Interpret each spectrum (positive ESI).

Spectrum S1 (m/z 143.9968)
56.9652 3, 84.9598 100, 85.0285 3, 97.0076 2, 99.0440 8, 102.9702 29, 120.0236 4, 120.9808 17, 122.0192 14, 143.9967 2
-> Likely inorganic or metal-containing ion. Estimated probability 0.80. Elutes at 70 s.

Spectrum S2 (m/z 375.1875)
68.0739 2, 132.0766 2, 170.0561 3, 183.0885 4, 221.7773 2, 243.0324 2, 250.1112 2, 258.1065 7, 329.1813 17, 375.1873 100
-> Losses from the precursor: CH2O2 to 329.1813. Likely formula C15H26N4O7 ([M+H]+, ion C15H27N4O7+). A better scan would help confirm this. Estimated probability 0.76. Elutes at 70 s.
Ranked candidates for C15H26N4O7 [M+H]+: 0.16 CC(=O)NC(C)C(=O)NC(CO)C(=O)NCC(=O)NC(C(=O)O)C(C)C (in silico) | 0.84 none of these

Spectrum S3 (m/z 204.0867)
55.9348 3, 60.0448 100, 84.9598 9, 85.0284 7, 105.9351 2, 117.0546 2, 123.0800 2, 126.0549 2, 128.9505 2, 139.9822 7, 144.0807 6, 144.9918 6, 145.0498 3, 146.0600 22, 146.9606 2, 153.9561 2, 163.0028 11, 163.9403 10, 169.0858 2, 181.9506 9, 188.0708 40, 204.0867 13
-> Tentatively N-acetylglucosamine, CC(=O)NC1C(O)OC(CO)C(O)C1O or a related isomer (C8H15NO6, [M+H-H2O]+). Likely class: Organooxygen compounds. A better scan would help confirm this. Estimated probability 0.62. Elutes at 70 s.
Ranked candidates for C8H15NO6 [M+H-H2O]+: 0.38 N-acetylglucosamine, CC(=O)NC1C(O)OC(CO)C(O)C1O | 0.04 N-Acetyl-D-Mannosamine, CC(=O)NC(C=O)C(O)C(O)C(O)CO | 0.03 CC(=O)NC1C(O)C(O)OC(CO)C1O | 0.55 none of these
